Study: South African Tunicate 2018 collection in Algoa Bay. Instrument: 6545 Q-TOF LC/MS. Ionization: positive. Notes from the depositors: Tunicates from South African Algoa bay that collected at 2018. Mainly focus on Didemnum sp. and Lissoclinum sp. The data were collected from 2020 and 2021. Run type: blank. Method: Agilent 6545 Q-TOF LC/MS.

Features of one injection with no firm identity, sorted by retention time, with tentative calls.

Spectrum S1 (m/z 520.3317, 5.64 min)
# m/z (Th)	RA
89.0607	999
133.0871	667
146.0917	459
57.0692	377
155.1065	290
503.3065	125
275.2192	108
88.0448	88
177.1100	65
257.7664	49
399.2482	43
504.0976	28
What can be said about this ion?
Tentative composition C22H50NO12+.

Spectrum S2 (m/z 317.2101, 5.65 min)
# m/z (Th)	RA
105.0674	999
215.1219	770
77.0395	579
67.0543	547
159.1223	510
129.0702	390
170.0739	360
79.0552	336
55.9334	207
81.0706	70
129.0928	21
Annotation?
Tentative composition C20H29O3+. A better scan would help confirm this. Some main peaks are unassigned, so the spectrum may be mixed.

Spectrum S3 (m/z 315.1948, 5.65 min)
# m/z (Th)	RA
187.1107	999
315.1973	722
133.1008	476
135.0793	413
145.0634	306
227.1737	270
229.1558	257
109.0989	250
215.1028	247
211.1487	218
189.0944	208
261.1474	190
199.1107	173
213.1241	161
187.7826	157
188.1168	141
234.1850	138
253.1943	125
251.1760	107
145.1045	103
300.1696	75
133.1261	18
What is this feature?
Likely formula C20H26O3 ([M+H]+, ion C20H27O3+).

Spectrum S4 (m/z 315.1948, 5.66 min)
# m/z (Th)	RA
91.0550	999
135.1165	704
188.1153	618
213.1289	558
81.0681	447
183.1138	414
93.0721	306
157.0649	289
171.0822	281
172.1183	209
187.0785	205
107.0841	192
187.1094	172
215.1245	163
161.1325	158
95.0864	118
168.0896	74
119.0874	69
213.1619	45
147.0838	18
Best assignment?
Tentative composition C20H27O3+.

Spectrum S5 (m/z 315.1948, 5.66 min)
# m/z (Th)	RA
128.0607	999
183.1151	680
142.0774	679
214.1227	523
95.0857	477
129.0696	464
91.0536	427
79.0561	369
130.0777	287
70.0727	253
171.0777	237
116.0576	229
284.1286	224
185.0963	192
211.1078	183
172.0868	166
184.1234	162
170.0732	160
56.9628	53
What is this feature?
Tentative composition C20H27O3+.

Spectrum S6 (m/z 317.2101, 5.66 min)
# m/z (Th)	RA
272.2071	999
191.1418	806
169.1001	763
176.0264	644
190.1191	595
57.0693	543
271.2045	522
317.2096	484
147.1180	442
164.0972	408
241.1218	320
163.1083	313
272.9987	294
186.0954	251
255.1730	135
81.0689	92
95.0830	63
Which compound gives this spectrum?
Tentative composition C20H29O3+. A better scan would help confirm this.

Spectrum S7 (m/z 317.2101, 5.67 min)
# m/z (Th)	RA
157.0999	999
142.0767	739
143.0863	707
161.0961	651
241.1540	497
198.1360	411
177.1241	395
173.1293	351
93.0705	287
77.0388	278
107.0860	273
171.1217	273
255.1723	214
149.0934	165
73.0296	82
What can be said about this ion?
Tentative composition C20H29O3+.

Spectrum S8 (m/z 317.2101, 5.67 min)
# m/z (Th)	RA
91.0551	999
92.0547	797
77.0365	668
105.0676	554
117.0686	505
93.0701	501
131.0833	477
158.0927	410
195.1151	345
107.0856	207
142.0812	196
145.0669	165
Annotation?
Tentative composition C20H29O3+. A better scan would help confirm this. Some main peaks are unassigned, so the spectrum may be mixed.

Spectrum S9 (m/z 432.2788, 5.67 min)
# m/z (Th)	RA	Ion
177.1113	999	C8H17O4+ (piece *CCOCCOCCOCCO)
133.0857	936	C6H13O3+ (piece *CCOCCOCCO)
89.0588	539	C4H9O2+ (piece *CCOCCO)
387.1894	239
131.0670	175
353.1735	111
177.1416	35
371.4545	28
Identity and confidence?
[M+NH4]+ of C18H38O10, probably Nonaethylene glycol, OCCOCCOCCOCCOCCOCCOCCOCCOCCO. Class: Organooxygen compounds.
Ranked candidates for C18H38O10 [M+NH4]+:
  Nonaethylene glycol, OCCOCCOCCOCCOCCOCCOCCOCCOCCO: 0.83
  something else: 0.17

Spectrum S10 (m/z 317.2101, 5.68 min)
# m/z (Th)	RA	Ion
145.1016	999	C11H13+
317.2113	855	precursor
148.0848	803
271.2000	784
167.1058	717	C10H15O2+
261.1452	445
217.1233	397	C14H17O2+
272.1555	371
139.0744	296	C8H11O2+
215.1427	280	C15H19O+
123.1187	240
243.2093	235	C18H27+ loss of C2H2O3
283.1683	169	C19H23O2+ loss of CH6O
213.1632	125	C16H21+
151.0547	61	C12H7+
271.2331	48
What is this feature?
Tentative composition C20H29O3+. A better scan would help confirm this.
Ranked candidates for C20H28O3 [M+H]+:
  CC12CCC3C(CC=C4CC(O)CCC43C)C1CC(=CO)C2=O: 0.08
  C=CC(C=O)C1(C)CCC2C(CC=C3CC(O)CCC32C)C1=O: 0.04
  CC12CCC3C(CC=C4CC(O)CCC43C)C1CC(C=O)C2=O: 0.04
  CC12CCC3C(CC=C4CC(O)CCC43C)C1CC1(CO1)C2=O: 0.03
  something else: 0.81

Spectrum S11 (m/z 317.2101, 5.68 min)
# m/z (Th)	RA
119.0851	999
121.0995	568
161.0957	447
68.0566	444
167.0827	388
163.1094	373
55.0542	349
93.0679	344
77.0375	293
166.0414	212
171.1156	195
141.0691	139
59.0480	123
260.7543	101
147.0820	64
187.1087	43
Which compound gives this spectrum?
Tentative composition C20H29O3+.

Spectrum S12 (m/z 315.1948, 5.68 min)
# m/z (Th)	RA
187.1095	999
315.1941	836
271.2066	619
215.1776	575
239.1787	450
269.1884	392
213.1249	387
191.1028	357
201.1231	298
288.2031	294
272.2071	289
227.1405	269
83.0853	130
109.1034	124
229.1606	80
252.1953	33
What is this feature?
Likely formula C20H26O3 ([M+H]+, ion C20H27O3+). Some main peaks are unassigned, so the spectrum may be mixed.

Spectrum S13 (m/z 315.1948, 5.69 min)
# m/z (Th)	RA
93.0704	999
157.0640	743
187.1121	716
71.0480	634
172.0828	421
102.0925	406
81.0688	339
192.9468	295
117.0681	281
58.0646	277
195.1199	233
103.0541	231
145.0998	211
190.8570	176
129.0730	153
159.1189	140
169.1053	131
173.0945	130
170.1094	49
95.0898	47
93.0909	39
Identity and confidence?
The ion is C20H27O3+.

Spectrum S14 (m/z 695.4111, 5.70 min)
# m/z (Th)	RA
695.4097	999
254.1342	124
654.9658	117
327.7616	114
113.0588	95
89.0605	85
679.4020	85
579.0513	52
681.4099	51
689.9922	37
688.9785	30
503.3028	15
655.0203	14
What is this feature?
Tentative composition C39H60NaO9+. A better scan would help confirm this.

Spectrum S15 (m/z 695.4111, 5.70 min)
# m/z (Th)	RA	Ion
695.4115	999	precursor
89.0596	764
443.2387	420	C24H36NaO6+
71.0854	264	C5H11+
73.0630	229
302.1802	229
225.1636	160	C17H21+
256.1760	156
639.3401	117
365.8300	67
357.9107	65
217.1596	47	C15H21O+
658.4139	42
73.0890	8
Identity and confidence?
Likely formula C39H60O9 ([M+Na]+, ion C39H60NaO9+). A better scan would help confirm this.

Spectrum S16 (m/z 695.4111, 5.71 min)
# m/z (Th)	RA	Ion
695.4109	999	precursor
89.0587	167
221.1383	132
593.4579	92
319.2425	73	C24H31+
301.2627	60
479.3863	33
133.0865	28
572.5140	28
680.4158	26
177.1104	23
349.7728	22
629.5527	20
89.0841	11
What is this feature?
Likely formula C39H60O9 ([M+Na]+, ion C39H60NaO9+). A better scan would help confirm this.

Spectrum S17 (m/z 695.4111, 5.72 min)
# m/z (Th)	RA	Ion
59.0488	999	C3H7O+
57.0703	974	C4H9+
417.2216	710
301.1763	669	C17H26NaO3+
459.2373	631
444.2486	572
418.2252	562
185.0690	496
302.1782	434
67.0542	425	C5H7+
375.1934	402
125.0949	298
71.0844	223
244.1428	183	C14H21NaO2+•
431.1999	153
369.2139	99
341.2529	46
Which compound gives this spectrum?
Likely formula C39H60O9 ([M+Na]+, ion C39H60NaO9+). A better scan would help confirm this.

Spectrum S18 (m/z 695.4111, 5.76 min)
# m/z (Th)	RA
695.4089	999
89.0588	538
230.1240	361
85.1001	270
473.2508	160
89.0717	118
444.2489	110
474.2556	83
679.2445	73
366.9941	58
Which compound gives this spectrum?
The ion is C39H60NaO9+. A better scan would help confirm this.

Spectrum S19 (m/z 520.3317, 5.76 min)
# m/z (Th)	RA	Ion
89.0593	999	C4H9O2+ (piece *CCOCCO)
57.0706	337	C4H9+
90.9742	241
221.0912	223
205.9425	195
134.0917	115
504.4507	104
460.3299	95
Best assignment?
[M+NH4]+ of C22H46O12, probably undecaethylene glycol, OCCOCCOCCOCCOCCOCCOCCOCCOCCOCCOCCO.
Ranked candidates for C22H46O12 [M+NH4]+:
  undecaethylene glycol, OCCOCCOCCOCCOCCOCCOCCOCCOCCOCCOCCO: 0.75
  something else: 0.25
